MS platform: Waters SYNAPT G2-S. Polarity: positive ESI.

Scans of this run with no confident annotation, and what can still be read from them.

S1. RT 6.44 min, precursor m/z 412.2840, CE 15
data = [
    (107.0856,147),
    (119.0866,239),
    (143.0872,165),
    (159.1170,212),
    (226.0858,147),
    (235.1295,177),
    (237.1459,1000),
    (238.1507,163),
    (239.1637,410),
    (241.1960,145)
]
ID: Ion formula probably C26H38NO3+. This scan alone may not settle the call.

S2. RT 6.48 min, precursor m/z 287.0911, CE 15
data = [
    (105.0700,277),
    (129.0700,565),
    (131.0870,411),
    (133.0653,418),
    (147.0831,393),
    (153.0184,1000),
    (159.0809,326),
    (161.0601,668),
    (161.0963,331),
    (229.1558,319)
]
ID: Ion formula probably C16H15O5+.
Peak assignments: 161.0601: C10H9O2+ loss of C6H6O3 | 159.0809: C11H11O+ loss of C5H4O4 | 153.0184: C7H5O4+ loss of C9H10O | 133.0653: C9H9O+ loss of C7H6O4 | 131.0870: C10H11+ loss of C6H4O5 | 129.0700: C10H9+ loss of C6H6O5 | 105.0700: C8H9+ loss of C8H6O5
Structure candidates for C16H14O5 [M+H]+, most likely first: isosakuranetin, COc1ccc(C2CC(=O)c3c(O)cc(O)cc3O2)cc1, p=0.25 | something else, p=0.75

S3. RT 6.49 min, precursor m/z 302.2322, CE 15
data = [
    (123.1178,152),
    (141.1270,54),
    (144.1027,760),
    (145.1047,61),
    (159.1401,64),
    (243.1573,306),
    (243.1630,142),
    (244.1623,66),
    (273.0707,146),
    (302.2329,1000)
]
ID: Probably CAR 9:0, C16H31NO4, as [M+H]+.
Peak assignments: 302.2329: precursor | 243.1573: C13H23O4+ loss of C3H9N | 144.1027: C7H14NO2+ loss of C9H18O2 | 141.1270: C9H17O+ loss of C7H15NO3 | 123.1178: C9H15+ loss of C7H17NO4

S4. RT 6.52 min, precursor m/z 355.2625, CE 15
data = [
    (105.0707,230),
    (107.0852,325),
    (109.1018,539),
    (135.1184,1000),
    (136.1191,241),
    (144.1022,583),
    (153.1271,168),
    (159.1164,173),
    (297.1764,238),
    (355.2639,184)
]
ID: Ion formula probably C24H35O2+. Much of the strong signal is not assigned to this ion.

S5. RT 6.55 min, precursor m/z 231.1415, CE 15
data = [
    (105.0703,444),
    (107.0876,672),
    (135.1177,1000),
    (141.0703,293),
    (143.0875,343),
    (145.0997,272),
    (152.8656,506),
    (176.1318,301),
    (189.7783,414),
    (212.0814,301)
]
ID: Not annotated.

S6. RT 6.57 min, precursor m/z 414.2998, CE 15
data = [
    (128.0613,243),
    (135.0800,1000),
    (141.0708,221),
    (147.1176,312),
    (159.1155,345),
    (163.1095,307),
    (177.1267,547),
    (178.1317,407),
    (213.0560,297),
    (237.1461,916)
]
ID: The ion is C26H40NO3+. This scan alone may not settle the call.

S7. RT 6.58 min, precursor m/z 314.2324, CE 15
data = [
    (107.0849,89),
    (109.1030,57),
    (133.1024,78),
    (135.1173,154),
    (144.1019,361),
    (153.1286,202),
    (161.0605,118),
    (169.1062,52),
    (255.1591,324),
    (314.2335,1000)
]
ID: Ion formula probably C17H32NO4+. Class: Fatty Acyls.
Peak assignments: 314.2335: precursor | 255.1591: C14H23O4+ loss of C3H9N | 161.0605: C10H9O2+ loss of C7H23NO2 | 153.1286: C10H17O+ loss of C7H15NO3 | 144.1019: C7H14NO2+ loss of C10H18O2 | 135.1173: C10H15+ loss of C7H17NO4 | 133.1024: C10H13+ loss of C7H19NO4 | 107.0849: C8H11+

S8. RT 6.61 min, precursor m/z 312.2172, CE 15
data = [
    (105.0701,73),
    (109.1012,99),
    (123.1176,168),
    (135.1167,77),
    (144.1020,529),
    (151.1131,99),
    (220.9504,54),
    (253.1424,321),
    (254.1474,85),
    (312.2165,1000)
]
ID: Ion formula probably C17H30NO4+. Class: Fatty Acyls.
Peak assignments: 312.2165: precursor | 253.1424: C14H21O4+ loss of C3H9N | 151.1131: C10H15O+ loss of C7H15NO3 | 144.1020: C7H14NO2+ loss of C10H16O2 | 135.1167: C10H15+ loss of C7H15NO4 | 123.1176: C9H15+ loss of C8H15NO4 | 109.1012: C8H13+ | 105.0701: C8H9+

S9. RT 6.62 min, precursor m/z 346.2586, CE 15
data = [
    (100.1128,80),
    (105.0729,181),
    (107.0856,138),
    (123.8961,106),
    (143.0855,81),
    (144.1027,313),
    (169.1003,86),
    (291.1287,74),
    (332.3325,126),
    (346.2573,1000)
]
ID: Ion formula probably C18H36NO5+. The call may need more than this one scan.

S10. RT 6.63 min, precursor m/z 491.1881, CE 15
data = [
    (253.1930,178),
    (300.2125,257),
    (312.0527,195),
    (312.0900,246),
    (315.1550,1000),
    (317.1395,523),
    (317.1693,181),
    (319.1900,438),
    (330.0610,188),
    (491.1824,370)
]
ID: Ion formula probably C23H32NaO10+. This scan alone may not settle the call.

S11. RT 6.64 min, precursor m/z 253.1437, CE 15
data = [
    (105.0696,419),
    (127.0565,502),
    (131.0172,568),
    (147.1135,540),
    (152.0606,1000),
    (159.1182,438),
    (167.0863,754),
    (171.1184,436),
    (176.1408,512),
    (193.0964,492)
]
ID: Ion formula probably C14H21O4+. This scan alone may not settle the call. Much of the strong signal is not assigned to this ion.

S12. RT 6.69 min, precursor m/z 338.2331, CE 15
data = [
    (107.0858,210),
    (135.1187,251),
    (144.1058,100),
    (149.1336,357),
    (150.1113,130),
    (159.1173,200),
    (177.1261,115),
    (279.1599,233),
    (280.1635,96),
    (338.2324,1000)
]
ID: Ion formula probably C19H32NO4+.

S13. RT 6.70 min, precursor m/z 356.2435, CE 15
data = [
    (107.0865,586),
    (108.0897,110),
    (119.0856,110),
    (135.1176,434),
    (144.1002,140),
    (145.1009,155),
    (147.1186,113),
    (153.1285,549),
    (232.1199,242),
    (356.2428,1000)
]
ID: Ion C19H34NO5+, likely [M+H]+ of C19H33NO5; structure open. This scan alone may not settle the call.
Peak assignments: 356.2428: precursor | 232.1199: C10H18NO5+ loss of C9H16 | 153.1285: C10H17O+ | 145.1009: C11H13+ | 135.1176: C10H15+ | 119.0856: C9H11+ | 107.0865: C8H11+

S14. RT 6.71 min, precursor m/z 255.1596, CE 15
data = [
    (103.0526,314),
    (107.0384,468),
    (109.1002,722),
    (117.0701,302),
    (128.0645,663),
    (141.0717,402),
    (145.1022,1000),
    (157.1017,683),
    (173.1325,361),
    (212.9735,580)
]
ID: Ion formula probably C14H23O4+. Possibly formed in the source. Much of the strong signal is not assigned to this ion.

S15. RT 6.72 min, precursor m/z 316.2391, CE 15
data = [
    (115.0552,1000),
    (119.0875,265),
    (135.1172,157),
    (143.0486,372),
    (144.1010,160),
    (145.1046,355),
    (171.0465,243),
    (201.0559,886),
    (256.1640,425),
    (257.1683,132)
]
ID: Fragments with one fitting formula: 135.1172 C10H15+, 115.0552 C9H7+.

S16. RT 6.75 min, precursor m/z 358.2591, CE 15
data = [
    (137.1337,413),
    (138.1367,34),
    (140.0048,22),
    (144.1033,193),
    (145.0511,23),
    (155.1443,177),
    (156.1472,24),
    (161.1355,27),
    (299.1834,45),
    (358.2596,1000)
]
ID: Ion C19H36NO5+, likely [M+H]+ of C19H35NO5; structure open.
Peak assignments: 358.2596: precursor | 299.1834: C16H27O5+ loss of C3H9N | 155.1443: C10H19O+ | 145.0511: C6H9O4+ | 144.1033: C7H14NO2+ | 137.1337: C10H17+

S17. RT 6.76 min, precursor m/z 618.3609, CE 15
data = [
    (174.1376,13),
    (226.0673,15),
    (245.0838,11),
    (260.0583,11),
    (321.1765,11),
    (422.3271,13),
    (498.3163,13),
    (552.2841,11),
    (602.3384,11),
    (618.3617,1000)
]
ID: [M+Na]+ of C32H53NO9; a weak lead is CC(=O)NC1C(OC2CCC3(C)C(C2)CC(O)C2C3CCC3(C)C(C(C)CCC(=O)O)CCC23)OC(CO)C(O)C1O or something close to it. Class: Steroids and steroid derivatives. This scan alone may not settle the call.
Structure candidates for C32H53NO9 [M+Na]+, most likely first: CC(=O)NC1C(OC2CCC3(C)C(C2)CC(O)C2C3CCC3(C)C(C(C)CCC(=O)O)CCC23)OC(CO)C(O)C1O, p=0.11 | CC(=O)NC1C(OC2CC3C4CCC(C(C)CCC(=O)O)C4(C)CCC3C3(C)CCC(O)CC23)OC(CO)C(O)C1O, p=0.09 | CC(=O)NC1C(OC2CCC3(C)C(CCC4C3CC(O)C3(C)C(C(C)CCC(=O)O)CCC43)C2)OC(CO)C(O)C1O, p=0.08 | CC(=O)NC1C(OC2CC3CC(O)CCC3(C)C3CCC4(C)C(C(C)CCC(=O)O)CCC4C23)OC(CO)C(O)C1O, p=0.05 | CC(=O)NC1C(OC2CCC3(C)C(C2)C(O)CC2C4CCC(C(C)CCC(=O)O)C4(C)CCC23)OC(CO)C(O)C1O, p=0.04 | something else, p=0.63

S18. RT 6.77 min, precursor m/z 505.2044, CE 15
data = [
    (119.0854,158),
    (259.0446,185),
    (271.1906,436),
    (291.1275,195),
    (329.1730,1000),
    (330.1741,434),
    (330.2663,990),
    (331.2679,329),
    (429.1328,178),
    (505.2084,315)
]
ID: The ion is C24H34NaO10+. This scan alone may not settle the call.

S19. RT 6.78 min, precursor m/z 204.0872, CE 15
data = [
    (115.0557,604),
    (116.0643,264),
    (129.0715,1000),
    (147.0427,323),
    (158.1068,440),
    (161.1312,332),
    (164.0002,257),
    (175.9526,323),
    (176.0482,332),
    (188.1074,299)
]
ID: Ion formula probably C8H14NO5+. This scan alone may not settle the call. Much of the strong signal is not assigned to this ion.

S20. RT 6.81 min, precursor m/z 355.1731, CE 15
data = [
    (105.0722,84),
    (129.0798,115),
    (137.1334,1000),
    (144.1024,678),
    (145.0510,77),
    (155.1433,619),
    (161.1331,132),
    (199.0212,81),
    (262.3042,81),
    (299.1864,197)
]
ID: Ion C16H28NaO7+, likely [M+Na]+ of C16H28O7; structure open. This scan alone may not settle the call.
Peak assignments: 199.0212: C6H8NaO6+ loss of C10H20O | 161.1331: C12H17+ loss of C4H11NaO7 | 155.1433: C10H19O+ | 145.0510: C6H9O4+ | 137.1334: C10H17+
Structure candidates for C16H28O7 [M+Na]+, most likely first: CC1CCC(C(C)C)C(OC2OC(C(=O)O)C(O)C(O)C2O)C1, p=0.23 | something else, p=0.77

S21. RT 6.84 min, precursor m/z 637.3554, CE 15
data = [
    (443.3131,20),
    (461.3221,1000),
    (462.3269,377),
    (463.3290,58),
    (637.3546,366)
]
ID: Ion formula probably C32H54NaO11+. This scan alone may not settle the call.
Peak assignments: 637.3546: precursor | 461.3221: C26H46NaO5+ loss of C6H8O6

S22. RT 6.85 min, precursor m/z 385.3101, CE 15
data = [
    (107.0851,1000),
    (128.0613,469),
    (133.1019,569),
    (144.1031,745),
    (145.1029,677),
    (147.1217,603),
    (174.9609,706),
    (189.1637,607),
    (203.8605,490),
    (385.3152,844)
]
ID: The ion is C26H41O2+. This scan alone may not settle the call. Much of the strong signal is not assigned to this ion.

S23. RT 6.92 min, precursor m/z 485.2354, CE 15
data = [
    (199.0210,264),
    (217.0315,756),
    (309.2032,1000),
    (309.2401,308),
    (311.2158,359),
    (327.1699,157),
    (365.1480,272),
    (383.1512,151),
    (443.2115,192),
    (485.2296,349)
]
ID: Ion formula probably C22H38NaO10+.
Peak assignments: 309.2032: C16H30NaO4+ loss of C6H8O6 | 217.0315: C6H10NaO7+ | 199.0210: C6H8NaO6+

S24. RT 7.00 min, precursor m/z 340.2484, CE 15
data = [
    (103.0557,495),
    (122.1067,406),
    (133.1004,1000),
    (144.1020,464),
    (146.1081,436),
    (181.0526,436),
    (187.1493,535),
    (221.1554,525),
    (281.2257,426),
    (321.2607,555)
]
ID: Unassigned.

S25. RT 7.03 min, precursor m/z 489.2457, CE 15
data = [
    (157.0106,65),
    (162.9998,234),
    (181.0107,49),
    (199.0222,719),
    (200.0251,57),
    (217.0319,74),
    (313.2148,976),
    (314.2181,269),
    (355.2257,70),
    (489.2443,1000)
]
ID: Likely Androsterone glucuronide, CC12CCC3C(CCC4CC(OC5OC(C(=O)O)C(O)C(O)C5O)CCC43C)C1CCC2=O or a close isomer (C25H38O8, [M+Na]+). Class: Steroids and steroid derivatives.
Peak assignments: 489.2443: precursor | 313.2148: C19H30NaO2+ loss of C6H8O6 | 217.0319: C6H10NaO7+ | 181.0107: C6H6NaO5+ | 162.9998: C6H4NaO4+ | 157.0106: C4H6NaO5+
Structure candidates for C25H38O8 [M+Na]+, most likely first: Androsterone glucuronide, CC12CCC3C(CCC4CC(OC5OC(C(=O)O)C(O)C(O)C5O)CCC43C)C1CCC2=O, p=0.87 | 5alpha-dihydrotestosterone 17-O-(beta-glucuronate), CC12CCC(=O)CC1CCC1C2CCC2(C)C(OC3OC(C(=O)O)C(O)C(O)C3O)CCC12, p=0.05 | something else, p=0.08

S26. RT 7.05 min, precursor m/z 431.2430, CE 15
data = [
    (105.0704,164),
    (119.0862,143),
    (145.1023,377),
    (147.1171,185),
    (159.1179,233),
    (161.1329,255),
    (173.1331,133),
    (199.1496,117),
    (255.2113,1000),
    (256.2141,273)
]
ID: Likely Androsterone glucuronide, CC12CCC3C(CCC4CC(OC5OC(C(=O)O)C(O)C(O)C5O)CCC43C)C1CCC2=O or a close isomer (C25H38O8, [M+H-2H2O]+). Class: Steroids and steroid derivatives.
Peak assignments: 255.2113: C19H27+ loss of C6H8O6 | 199.1496: C15H19+ | 173.1331: C13H17+ | 161.1329: C12H17+ | 159.1179: C12H15+ | 147.1171: C11H15+ | 145.1023: C11H13+ | 119.0862: C9H11+ | 105.0704: C8H9+
Structure candidates for C25H38O8 [M+H-2H2O]+, most likely first: Androsterone glucuronide, CC12CCC3C(CCC4CC(OC5OC(C(=O)O)C(O)C(O)C5O)CCC43C)C1CCC2=O, p=0.81 | 5alpha-dihydrotestosterone 17-O-(beta-glucuronate), CC12CCC(=O)CC1CCC1C2CCC2(C)C(OC3OC(C(=O)O)C(O)C(O)C3O)CCC12, p=0.06 | something else, p=0.13

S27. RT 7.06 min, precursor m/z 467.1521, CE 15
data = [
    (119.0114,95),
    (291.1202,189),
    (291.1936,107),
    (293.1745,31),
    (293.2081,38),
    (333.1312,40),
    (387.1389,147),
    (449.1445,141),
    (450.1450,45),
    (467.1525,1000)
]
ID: Ion formula probably C20H28NaO11+.
Peak assignments: 467.1525: precursor | 449.1445: C20H26NaO10+ loss of H2O | 387.1389: C19H24NaO7+ loss of CH4O4 | 291.1202: C14H20NaO5+ loss of C6H8O6 | 119.0114: C5H4NaO2+

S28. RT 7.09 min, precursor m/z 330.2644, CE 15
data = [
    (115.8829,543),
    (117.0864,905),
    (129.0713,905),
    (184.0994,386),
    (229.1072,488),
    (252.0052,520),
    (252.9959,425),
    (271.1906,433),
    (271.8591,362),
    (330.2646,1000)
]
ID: Ion formula probably C18H36NO4+. This scan alone may not settle the call. Much of the strong signal is not assigned to this ion.

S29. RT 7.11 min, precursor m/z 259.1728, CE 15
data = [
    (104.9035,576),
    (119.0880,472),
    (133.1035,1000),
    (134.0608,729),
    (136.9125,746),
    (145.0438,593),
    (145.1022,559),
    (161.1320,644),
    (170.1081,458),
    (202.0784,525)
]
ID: Not annotated.

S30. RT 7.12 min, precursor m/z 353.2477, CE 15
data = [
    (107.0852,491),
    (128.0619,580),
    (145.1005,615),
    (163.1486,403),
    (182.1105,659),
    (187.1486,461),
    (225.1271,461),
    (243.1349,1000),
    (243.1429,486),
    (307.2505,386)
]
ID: The ion is C24H33O2+. This scan alone may not settle the call. Much of the strong signal is not assigned to this ion.

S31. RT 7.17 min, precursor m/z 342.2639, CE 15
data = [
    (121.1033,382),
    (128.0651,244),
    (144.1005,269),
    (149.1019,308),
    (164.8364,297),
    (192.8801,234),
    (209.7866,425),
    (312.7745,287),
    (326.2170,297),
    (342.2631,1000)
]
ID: Ion formula probably C19H36NO4+. This scan alone may not settle the call. Much of the strong signal is not assigned to this ion.

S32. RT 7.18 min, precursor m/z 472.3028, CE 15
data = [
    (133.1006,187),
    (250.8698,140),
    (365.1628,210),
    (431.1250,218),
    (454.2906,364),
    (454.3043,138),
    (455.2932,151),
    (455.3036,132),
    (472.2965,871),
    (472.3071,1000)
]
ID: Ion formula probably C26H43NNaO5+. This scan alone may not settle the call.

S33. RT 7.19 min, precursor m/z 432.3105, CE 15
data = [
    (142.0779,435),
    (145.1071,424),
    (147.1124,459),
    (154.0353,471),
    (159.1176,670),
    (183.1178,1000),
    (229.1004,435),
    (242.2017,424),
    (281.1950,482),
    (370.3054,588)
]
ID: Ion formula probably C26H42NO4+. Much of the strong signal is not assigned to this ion.

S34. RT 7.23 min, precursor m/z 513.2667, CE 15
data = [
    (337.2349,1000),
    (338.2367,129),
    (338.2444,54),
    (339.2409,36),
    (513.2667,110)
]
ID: Ion C24H42NaO10+, likely [M+Na]+ of C24H42O10; structure open. Class: Fatty Acyls.
Peak assignments: 513.2667: precursor | 337.2349: C18H34NaO4+ loss of C6H8O6
Structure candidates for C24H42O10 [M+Na]+, most likely first: 10-Hydroxy-octadec-12Z-enoate-9-glucuronide, CCCCCC=CCC(O)C(CCCCCCCC(=O)O)OC1OC(C(=O)O)C(O)C(O)C1O, p=0.09 | 9-Hydroxy-10-O-glucuronoside-12Z-octadecenoate, CCCCCC=CCC(OC1OC(C(=O)O)C(O)C(O)C1O)C(O)CCCCCCCC(=O)O, p=0.07 | 12-Hydroxy-13-O-glucuronoside-octadec-9Z-enoate, CCCCCC(O)C(CC=CCCCCCCCC(=O)O)OC1OC(C(=O)O)C(O)C(O)C1O, p=0.06 | 12-O-Glucuronoside-13-hydroxyoctadec-9Z-enoate, CCCCCC(OC1OC(C(=O)O)C(O)C(O)C1O)C(O)CC=CCCCCCCCC(=O)O, p=0.06 | something else, p=0.72
